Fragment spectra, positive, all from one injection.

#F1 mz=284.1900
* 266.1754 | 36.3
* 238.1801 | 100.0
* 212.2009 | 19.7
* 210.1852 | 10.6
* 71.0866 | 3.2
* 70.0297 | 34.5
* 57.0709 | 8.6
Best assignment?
Fragments with one fitting formula: 70.0297 C3H4NO+, 57.0709 C4H9+. Retention 3313 s.

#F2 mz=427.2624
* 427.2595 | 28.7 [C25H35N2O4+ precursor]
* 399.2646 | 11.4 [C24H35N2O3+ (CO lost)]
* 367.2385 | 4.4 [C23H31N2O2+ (C2H4O2 lost)]
* 203.0819 | 4.9 [C11H11N2O2+]
* 197.1905 | 4.1 [C13H25O+]
* 175.0867 | 100.0 [C10H11N2O+]
* 109.1017 | 5.4 [C8H13+]
* 95.0863 | 4.9 [C7H11+]
* 83.0865 | 5.5 [C6H11+]
* 81.0708 | 4.2 [C6H9+]
Annotation?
Likely formula C25H34N2O4 ([M+H]+, ion C25H35N2O4+). This scan alone may not settle the call. (p = 0.70). Retention 3314 s.
Ranked candidates for C25H34N2O4 [M+H]+: CCCCCCCCCCCC1=C(O)C(=O)C=C(Nc2ccc(NC(C)=O)cc2)C1=O 26%; not listed 74%

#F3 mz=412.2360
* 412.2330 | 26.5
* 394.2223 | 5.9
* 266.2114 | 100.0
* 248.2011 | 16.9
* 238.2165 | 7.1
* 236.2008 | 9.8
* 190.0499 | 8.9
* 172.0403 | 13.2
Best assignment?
Candidate ion formulas, none certain: C21H34NO7+ (score 0.84, explains 82%). The first would be C21H33NO7 as [M+H]+. If C21H34NO7+: main product ions: 394.2223 C21H32NO6+, 266.2114 C16H28NO2+, 248.2011 C16H26NO+, 238.2165 C15H28NO+, 236.2008 C15H26NO+, 190.0499 C10H8NO3+, 172.0403 C10H6NO2+. Retention 3314 s.

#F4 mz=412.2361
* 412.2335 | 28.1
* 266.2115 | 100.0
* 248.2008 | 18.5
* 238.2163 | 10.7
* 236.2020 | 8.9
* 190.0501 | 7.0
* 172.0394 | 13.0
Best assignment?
Candidate ion formulas, none certain: C21H34NO7+ (score 0.73, explains 80%). If C21H34NO7+: main product ions: 266.2115 C16H28NO2+, 248.2008 C16H26NO+, 238.2163 C15H28NO+, 236.2020 C15H26NO+, 190.0501 C10H8NO3+, 172.0394 C10H6NO2+. Retention 3316 s.

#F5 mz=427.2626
* 427.2598 | 30.4 [C25H35N2O4+ precursor]
* 399.2646 | 10.1 [C24H35N2O3+ (CO lost)]
* 367.2388 | 5.0 [C23H31N2O2+ (C2H4O2 lost)]
* 203.0815 | 4.8 [C11H11N2O2+]
* 197.1899 | 4.3 [C13H25O+]
* 179.1795 | 4.4 [C13H23+]
* 175.0867 | 100.0 [C10H11N2O+]
* 109.1015 | 5.2 [C8H13+]
* 95.0863 | 6.6 [C7H11+]
* 83.0864 | 4.4 [C6H11+]
Which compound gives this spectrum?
Best ion formula, uncertain: C25H35N2O4+. This scan alone may not settle the call. (p = 0.61). Retention 3317 s.
Ranked candidates for C25H34N2O4 [M+H]+: CCCCCCCCCCCC1=C(O)C(=O)C=C(Nc2ccc(NC(C)=O)cc2)C1=O 22%; not listed 78%

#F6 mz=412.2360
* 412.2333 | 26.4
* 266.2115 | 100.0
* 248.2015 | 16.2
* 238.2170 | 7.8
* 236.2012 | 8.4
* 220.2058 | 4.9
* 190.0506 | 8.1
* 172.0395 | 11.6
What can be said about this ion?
Candidate ion formulas, none certain: C21H34NO7+ (score 0.80, explains 83%). If C21H34NO7+: fragment formulas: 266.2115 C16H28NO2+, 248.2015 C16H26NO+, 238.2170 C15H28NO+, 236.2012 C15H26NO+, 220.2058 C15H26N+, 190.0506 C10H8NO3+, 172.0395 C10H6NO2+. Retention 3317 s.

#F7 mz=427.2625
* 427.2597 | 29.6 [C25H35N2O4+ precursor]
* 399.2647 | 11.5 [C24H35N2O3+ (CO lost)]
* 367.2378 | 5.4 [C23H31N2O2+ (C2H4O2 lost)]
* 203.0814 | 5.2 [C11H11N2O2+]
* 197.1901 | 5.6 [C13H25O+]
* 179.1795 | 4.5 [C13H23+]
* 175.0867 | 100.0 [C10H11N2O+]
* 109.1017 | 6.5 [C8H13+]
* 95.0863 | 8.1 [C7H11+]
* 83.0864 | 5.2 [C6H11+]
Which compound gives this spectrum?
Best ion formula, uncertain: C25H35N2O4+. This scan alone may not settle the call. (p = 0.65). Retention 3318 s.
Ranked candidates for C25H34N2O4 [M+H]+: CCCCCCCCCCCC1=C(O)C(=O)C=C(Nc2ccc(NC(C)=O)cc2)C1=O 22%; not listed 78%

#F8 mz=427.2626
* 427.2596 | 31.3 [C25H35N2O4+ precursor]
* 399.2642 | 10.2 [C24H35N2O3+ (CO lost)]
* 367.2376 | 5.0 [C23H31N2O2+ (C2H4O2 lost)]
* 203.0818 | 4.5 [C11H11N2O2+]
* 197.1901 | 4.7 [C13H25O+]
* 175.0867 | 100.0 [C10H11N2O+]
* 109.1017 | 6.2 [C8H13+]
* 97.1019 | 4.0
* 95.0862 | 7.0 [C7H11+]
* 83.0864 | 5.1 [C6H11+]
What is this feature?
Best ion formula, uncertain: C25H35N2O4+. This scan alone may not settle the call. (p = 0.66). Retention 3320 s.
Ranked candidates for C25H34N2O4 [M+H]+: CCCCCCCCCCCC1=C(O)C(=O)C=C(Nc2ccc(NC(C)=O)cc2)C1=O 26%; not listed 74%

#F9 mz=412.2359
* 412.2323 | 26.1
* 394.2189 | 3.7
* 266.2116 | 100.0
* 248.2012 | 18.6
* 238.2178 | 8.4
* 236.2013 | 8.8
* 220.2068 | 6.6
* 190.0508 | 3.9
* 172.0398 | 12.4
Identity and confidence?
Candidate ion formulas, none certain: C21H34NO7+ (score 0.75, explains 94%). If C21H34NO7+: peaks explained: 266.2116 C16H28NO2+, 248.2012 C16H26NO+, 238.2178 C15H28NO+, 236.2013 C15H26NO+, 220.2068 C15H26N+, 172.0398 C10H6NO2+. Retention 3320 s.

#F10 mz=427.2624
* 427.2595 | 29.1 [C25H35N2O4+ precursor]
* 399.2642 | 10.8 [C24H35N2O3+ (CO lost)]
* 367.2382 | 5.3 [C23H31N2O2+ (C2H4O2 lost)]
* 203.0816 | 6.2 [C11H11N2O2+]
* 197.1902 | 4.3 [C13H25O+]
* 179.1795 | 4.6 [C13H23+]
* 175.0867 | 100.0 [C10H11N2O+]
* 109.1017 | 6.4 [C8H13+]
* 95.0862 | 8.4 [C7H11+]
* 83.0864 | 4.8 [C6H11+]
Which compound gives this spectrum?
Best ion formula, uncertain: C25H35N2O4+. This scan alone may not settle the call. (p = 0.57). Retention 3321 s.
Ranked candidates for C25H34N2O4 [M+H]+: CCCCCCCCCCCC1=C(O)C(=O)C=C(Nc2ccc(NC(C)=O)cc2)C1=O 22%; not listed 78%

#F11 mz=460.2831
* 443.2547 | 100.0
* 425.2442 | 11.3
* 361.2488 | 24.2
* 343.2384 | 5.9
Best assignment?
Mass differences fit NH3 to 443.2547, H2O + NH3 to 425.2442. Candidate ion formulas, none certain: C25H38N3O5+ (score 0.87, explains 96%); C21H44NNaO6P+ (score 0.10, explains 96%). If C25H38N3O5+: assigned ions: 443.2547 C25H35N2O5+, 425.2442 C25H33N2O4+, 361.2488 C21H33N2O3+, 343.2384 C21H31N2O2+. Retention 3322 s.

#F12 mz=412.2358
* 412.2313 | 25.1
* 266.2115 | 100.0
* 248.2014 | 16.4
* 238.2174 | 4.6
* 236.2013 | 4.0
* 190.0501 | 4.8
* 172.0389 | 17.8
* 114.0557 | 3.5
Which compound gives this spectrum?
Candidate ion formulas, none certain: C21H34NO7+ (score 0.84, explains 86%). If C21H34NO7+: assigned ions: 266.2115 C16H28NO2+, 248.2014 C16H26NO+, 238.2174 C15H28NO+, 236.2013 C15H26NO+, 190.0501 C10H8NO3+, 172.0389 C10H6NO2+. Retention 3322 s.

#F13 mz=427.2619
* 427.2596 | 30.2 [C25H35N2O4+ precursor]
* 399.2641 | 11.5 [C24H35N2O3+ (CO lost)]
* 367.2379 | 5.5 [C23H31N2O2+ (C2H4O2 lost)]
* 203.0817 | 5.1 [C11H11N2O2+]
* 197.1902 | 4.4 [C13H25O+]
* 175.0867 | 100.0 [C10H11N2O+]
* 109.1017 | 6.0 [C8H13+]
* 95.0862 | 7.4 [C7H11+]
* 83.0864 | 5.0 [C6H11+]
* 81.0707 | 3.9
What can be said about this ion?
Best ion formula, uncertain: C25H35N2O4+. This scan alone may not settle the call. (p = 0.64). Retention 3323 s.

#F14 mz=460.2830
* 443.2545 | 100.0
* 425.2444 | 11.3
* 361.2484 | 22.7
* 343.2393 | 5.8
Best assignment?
Mass differences fit NH3 to 443.2545, H2O + NH3 to 425.2444. Candidate ion formulas, none certain: C25H38N3O5+ (score 0.81, explains 100%); C21H44NNaO6P+ (score 0.16, explains 96%). If C25H38N3O5+: fragments: 443.2545 C25H35N2O5+, 425.2444 C25H33N2O4+, 361.2484 C21H33N2O3+, 343.2393 C21H31N2O2+. Retention 3323 s.

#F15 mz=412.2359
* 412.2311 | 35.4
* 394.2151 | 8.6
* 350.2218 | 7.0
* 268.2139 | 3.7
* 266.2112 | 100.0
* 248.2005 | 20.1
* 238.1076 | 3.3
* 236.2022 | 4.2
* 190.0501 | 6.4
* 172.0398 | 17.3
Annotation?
No confident match or formula. Retention 3323 s.

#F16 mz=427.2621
* 427.2596 | 31.0 [C25H35N2O4+ precursor]
* 399.2644 | 11.8 [C24H35N2O3+ (CO lost)]
* 367.2375 | 5.0 [C23H31N2O2+ (C2H4O2 lost)]
* 203.0816 | 4.9 [C11H11N2O2+]
* 197.1902 | 4.8 [C13H25O+]
* 175.0867 | 100.0 [C10H11N2O+]
* 109.1017 | 6.7 [C8H13+]
* 97.1019 | 4.5 [C7H13+]
* 95.0863 | 7.3 [C7H11+]
* 83.0863 | 4.4 [C6H11+]
Which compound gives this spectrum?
Best ion formula, uncertain: C25H35N2O4+. This scan alone may not settle the call. (p = 0.81). Retention 3324 s.

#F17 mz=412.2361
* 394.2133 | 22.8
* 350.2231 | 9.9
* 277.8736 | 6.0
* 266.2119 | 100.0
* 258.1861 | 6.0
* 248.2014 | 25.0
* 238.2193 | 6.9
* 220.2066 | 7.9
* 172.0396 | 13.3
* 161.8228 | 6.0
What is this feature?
Candidate ion formulas, none certain: C21H34NO7+ (score 0.32, explains 54%). Retention 3325 s.

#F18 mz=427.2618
* 427.2596 | 28.9 [C25H35N2O4+ precursor]
* 399.2642 | 10.9 [C24H35N2O3+ (CO lost)]
* 395.2335 | 4.1 [C24H31N2O3+ (CH4O lost)]
* 367.2383 | 4.7 [C23H31N2O2+ (C2H4O2 lost)]
* 203.0815 | 5.2 [C11H11N2O2+]
* 197.1901 | 4.5 [C13H25O+]
* 175.0867 | 100.0 [C10H11N2O+]
* 109.1017 | 6.1 [C8H13+]
* 95.0862 | 6.9 [C7H11+]
* 83.0864 | 5.1 [C6H11+]
What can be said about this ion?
The ion is C25H35N2O4+. This scan alone may not settle the call. (p = 0.92). Retention 3326 s.
Ranked candidates for C25H34N2O4 [M+H]+: CCCCCCCCCCCC1=C(O)C(=O)C=C(Nc2ccc(NC(C)=O)cc2)C1=O 10%; not listed 90%

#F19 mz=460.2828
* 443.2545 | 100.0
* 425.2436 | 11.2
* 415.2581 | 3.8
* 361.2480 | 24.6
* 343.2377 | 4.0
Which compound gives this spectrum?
Mass differences fit NH3 to 443.2545, H2O + NH3 to 425.2436. Candidate ion formulas, none certain: C25H38N3O5+ (score 0.84, explains 100%); C21H44NNaO6P+ (score 0.12, explains 100%). The first would be C25H37N3O5 as [M+H]+. If C25H38N3O5+: fragment formulas: 443.2545 C25H35N2O5+, 425.2436 C25H33N2O4+, 361.2480 C21H33N2O3+. Retention 3327 s.

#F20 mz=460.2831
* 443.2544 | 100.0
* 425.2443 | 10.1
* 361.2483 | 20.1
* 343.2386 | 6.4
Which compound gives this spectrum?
Mass differences fit NH3 to 443.2544, H2O + NH3 to 425.2443. Candidate ion formulas, none certain: C25H38N3O5+ (score 0.85, explains 84%); C21H44NNaO6P+ (score 0.12, explains 88%). If C25H38N3O5+: assigned ions: 443.2544 C25H35N2O5+, 425.2443 C25H33N2O4+, 361.2483 C21H33N2O3+, 343.2386 C21H31N2O2+. Retention 3329 s.

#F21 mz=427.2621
* 427.2593 | 30.5 [C25H35N2O4+ precursor]
* 399.2639 | 11.3 [C24H35N2O3+ (CO lost)]
* 367.2376 | 5.5 [C23H31N2O2+ (C2H4O2 lost)]
* 203.0818 | 5.0 [C11H11N2O2+]
* 197.1900 | 4.7 [C13H25O+]
* 179.1797 | 4.4 [C13H23+]
* 175.0867 | 100.0 [C10H11N2O+]
* 109.1017 | 6.1 [C8H13+]
* 95.0862 | 6.9 [C7H11+]
* 83.0864 | 4.9 [C6H11+]
Annotation?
The ion is C25H35N2O4+. This scan alone may not settle the call. (p = 0.94). Retention 3330 s.
Ranked candidates for C25H34N2O4 [M+H]+: CCCCCCCCCCCC1=C(O)C(=O)C=C(Nc2ccc(NC(C)=O)cc2)C1=O 10%; not listed 90%

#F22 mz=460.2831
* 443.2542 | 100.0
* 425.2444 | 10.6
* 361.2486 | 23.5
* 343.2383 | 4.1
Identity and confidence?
Mass differences fit NH3 to 443.2542, H2O + NH3 to 425.2444. Candidate ion formulas, none certain: C25H38N3O5+ (score 0.83, explains 67%); C21H44NNaO6P+ (score 0.14, explains 67%). If C25H38N3O5+: main product ions: 443.2542 C25H35N2O5+, 425.2444 C25H33N2O4+, 361.2486 C21H33N2O3+, 343.2383 C21H31N2O2+. Retention 3330 s.

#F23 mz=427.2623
* 427.2597 | 28.5 [C25H35N2O4+ precursor]
* 399.2645 | 11.5 [C24H35N2O3+ (CO lost)]
* 367.2379 | 5.1 [C23H31N2O2+ (C2H4O2 lost)]
* 203.0818 | 5.2 [C11H11N2O2+]
* 197.1902 | 4.1 [C13H25O+]
* 175.0867 | 100.0 [C10H11N2O+]
* 109.1018 | 6.1 [C8H13+]
* 97.1019 | 4.0 [C7H13+]
* 95.0862 | 7.6 [C7H11+]
* 83.0864 | 5.3 [C6H11+]
Identity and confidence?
The ion is C25H35N2O4+. This scan alone may not settle the call. (p = 0.91). Retention 3331 s.
Ranked candidates for C25H34N2O4 [M+H]+: CCCCCCCCCCCC1=C(O)C(=O)C=C(Nc2ccc(NC(C)=O)cc2)C1=O 10%; not listed 90%

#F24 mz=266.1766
* 266.1756 | 21.5 [C15H24NO3+ precursor]
* 248.2009 | 100.0
* 238.1800 | 89.5 [C14H24NO2+ (CO lost)]
* 220.1701 | 7.2 [C14H22NO+ (CH2O2 lost)]
* 210.1853 | 19.0 [C13H24NO+ (C2O2 lost)]
* 196.1704 | 5.9 [C12H22NO+ (C3H2O2 lost)]
* 192.1384 | 32.1 [C12H18NO+ (C3H6O2 lost)]
* 168.1379 | 5.2 [C10H18NO+ (C5H6O2 lost)]
* 107.0863 | 8.0 [C8H11+]
* 71.0501 | 9.9 [C4H7O+]
Best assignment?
The ion is C15H24NO3+. (p = 1.00). Retention 3332 s.

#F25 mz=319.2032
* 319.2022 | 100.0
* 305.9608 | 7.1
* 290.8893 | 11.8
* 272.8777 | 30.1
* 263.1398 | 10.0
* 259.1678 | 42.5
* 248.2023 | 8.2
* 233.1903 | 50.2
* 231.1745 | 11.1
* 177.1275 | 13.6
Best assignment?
Best ion formula, uncertain: C18H27N2O3+. This spectrum alone may not be enough to confirm it. Retention 3332 s.

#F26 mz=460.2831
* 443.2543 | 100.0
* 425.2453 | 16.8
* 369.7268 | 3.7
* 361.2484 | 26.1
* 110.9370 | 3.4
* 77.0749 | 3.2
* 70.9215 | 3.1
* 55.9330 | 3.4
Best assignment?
Mass differences fit NH3 to 443.2543, H2O + NH3 to 425.2453. Candidate ion formulas, none certain: C25H38N3O5+ (score 0.77, explains 68%); C21H44NNaO6P+ (score 0.09, explains 68%). If C25H38N3O5+: fragment formulas: 443.2543 C25H35N2O5+, 425.2453 C25H33N2O4+, 361.2484 C21H33N2O3+. Retention 3332 s.

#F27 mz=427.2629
* 427.2596 | 29.7 [C25H35N2O4+ precursor]
* 399.2641 | 10.6 [C24H35N2O3+ (CO lost)]
* 367.2384 | 5.3 [C23H31N2O2+ (C2H4O2 lost)]
* 203.0817 | 4.7 [C11H11N2O2+]
* 197.1900 | 4.3 [C13H25O+]
* 179.1796 | 4.6 [C13H23+]
* 175.0867 | 100.0 [C10H11N2O+]
* 109.1017 | 5.5 [C8H13+]
* 95.0862 | 7.5 [C7H11+]
* 83.0864 | 5.1 [C6H11+]
Which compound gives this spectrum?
Best ion formula, uncertain: C25H35N2O4+. This scan alone may not settle the call. (p = 0.61). Retention 3333 s.

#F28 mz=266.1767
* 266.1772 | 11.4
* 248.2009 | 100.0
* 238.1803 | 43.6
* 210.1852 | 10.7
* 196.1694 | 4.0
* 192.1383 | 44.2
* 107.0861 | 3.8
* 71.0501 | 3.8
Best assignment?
The ion is C15H24NO3+. Retention 3333 s.

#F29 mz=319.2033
* 319.2015 | 100.0 [C18H27N2O3+ precursor]
* 291.2089 | 7.8 [C17H27N2O2+ (CO lost)]
* 290.8884 | 8.5
* 272.8790 | 37.2
* 259.1710 | 38.6 [C17H23O2+ (CH4N2O lost)]
* 258.1877 | 9.6
* 248.2014 | 8.5 [C16H26NO+ (C2HNO2 lost)]
* 233.1904 | 67.4 [C16H25O+ (C2H2N2O2 lost)]
* 231.1759 | 29.4 [C16H23O+ (C2H4N2O2 lost)]
* 177.1271 | 21.0 [C12H17O+]
Identity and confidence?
Best ion formula, uncertain: C18H27N2O3+. (p = 0.69). Retention 3333 s.
Ranked candidates for C18H26N2O3 [M+H]+: CC(C)(C)c1cc(C2(C)NC(=O)NC2=O)cc(C(C)(C)C)c1O 18%; not listed 82%

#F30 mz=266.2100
* 266.2108 | 13.6 [C16H28NO2+ precursor]
* 248.2009 | 100.0 [C16H26NO+ (H2O lost)]
* 238.1802 | 37.5 [C14H24NO2+ (C2H4 lost)]
* 210.1854 | 9.2 [C13H24NO+ (C3H4O lost)]
* 196.1696 | 3.9
* 192.1384 | 35.2 [C12H18NO+ (C4H10O lost)]
* 107.0861 | 3.7
* 57.0710 | 3.9
What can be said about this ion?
Likely formula C16H27NO2 ([M+H]+, ion C16H28NO2+). (p = 0.73). Retention 3334 s.

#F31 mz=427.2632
* 427.2598 | 31.1 [C25H35N2O4+ precursor]
* 399.2645 | 11.0 [C24H35N2O3+ (CO lost)]
* 367.2370 | 4.4 [C23H31N2O2+ (C2H4O2 lost)]
* 203.0818 | 5.4 [C11H11N2O2+]
* 179.1794 | 4.8 [C13H23+]
* 175.0867 | 100.0 [C10H11N2O+]
* 109.1017 | 5.6 [C8H13+]
* 95.0862 | 7.8 [C7H11+]
* 83.0864 | 5.5 [C6H11+]
* 81.0707 | 4.5 [C6H9+]
Annotation?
Best ion formula, uncertain: C25H35N2O4+. This scan alone may not settle the call. (p = 0.52). Retention 3334 s.

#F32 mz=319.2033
* 319.2019 | 100.0 [C18H27N2O3+ precursor]
* 276.1953 | 13.4 [C17H26NO2+ (HNCO lost)]
* 272.8782 | 40.1
* 263.1396 | 9.8 [C14H19N2O3+ (C4H8 lost)]
* 259.1701 | 47.2 [C17H23O2+ (CH4N2O lost)]
* 233.1903 | 61.1 [C16H25O+ (C2H2N2O2 lost)]
* 231.1744 | 14.9 [C16H23O+ (C2H4N2O2 lost)]
* 195.1145 | 6.8 [C10H15N2O2+]
* 177.1270 | 13.6 [C12H17O+]
* 175.1125 | 8.7 [C12H15O+]
What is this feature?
Best ion formula, uncertain: C18H27N2O3+. (p = 0.69). Retention 3335 s.
Ranked candidates for C18H26N2O3 [M+H]+: CC(C)(C)c1cc(C2(C)NC(=O)NC2=O)cc(C(C)(C)C)c1O 18%; not listed 82%

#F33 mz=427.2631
* 427.2592 | 27.7 [C25H35N2O4+ precursor]
* 399.2645 | 11.4 [C24H35N2O3+ (CO lost)]
* 367.2383 | 5.0 [C23H31N2O2+ (C2H4O2 lost)]
* 203.0815 | 5.3 [C11H11N2O2+]
* 197.1898 | 4.7 [C13H25O+]
* 179.1796 | 4.5 [C13H23+]
* 175.0866 | 100.0 [C10H11N2O+]
* 109.1017 | 6.1 [C8H13+]
* 95.0862 | 7.6 [C7H11+]
* 83.0863 | 5.1 [C6H11+]
Which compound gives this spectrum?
Best ion formula, uncertain: C25H35N2O4+. This scan alone may not settle the call. (p = 0.76). Retention 3336 s.

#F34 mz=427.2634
* 427.2596 | 30.7 [C25H35N2O4+ precursor]
* 399.2644 | 11.1 [C24H35N2O3+ (CO lost)]
* 367.2378 | 5.1 [C23H31N2O2+ (C2H4O2 lost)]
* 203.0815 | 4.4 [C11H11N2O2+]
* 197.1903 | 4.8 [C13H25O+]
* 179.1794 | 4.1 [C13H23+]
* 175.0867 | 100.0 [C10H11N2O+]
* 109.1017 | 6.2 [C8H13+]
* 95.0862 | 6.9 [C7H11+]
* 83.0863 | 5.1 [C6H11+]
Best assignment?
Best ion formula, uncertain: C25H35N2O4+. This scan alone may not settle the call. (p = 0.74). Retention 3337 s.

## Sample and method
Sample origin: Streptomyces coelicolor
MS platform: Diones UltiMate 3000
Preparation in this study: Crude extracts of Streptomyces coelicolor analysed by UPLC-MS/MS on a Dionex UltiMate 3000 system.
Title: Streptomyces data August 2019
Keywords: Streptomyces
